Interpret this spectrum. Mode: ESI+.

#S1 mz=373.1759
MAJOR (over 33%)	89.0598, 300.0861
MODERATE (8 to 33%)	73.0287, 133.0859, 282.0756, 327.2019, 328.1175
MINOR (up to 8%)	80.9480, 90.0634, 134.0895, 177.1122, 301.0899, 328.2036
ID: Ranked ion formulas (unconfirmed): C20H25N2O5+ 0.12. Fragments with one fitting formula: 133.0859 C6H13O3+, 89.0598 C4H9O2+, 73.0287 C3H5O2+. Commonly read as 133.0859 (polyethylene glycol unit), 89.0598 (polyethylene glycol unit), though other structures fit. Elutes at 3.1 min.

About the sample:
Instrument: Q Exactive
Preparation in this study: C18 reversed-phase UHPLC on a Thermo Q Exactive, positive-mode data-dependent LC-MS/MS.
Run type: standard
Material: standard mix
Method: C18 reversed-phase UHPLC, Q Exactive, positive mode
Dataset: EMP 500 Metabolomics
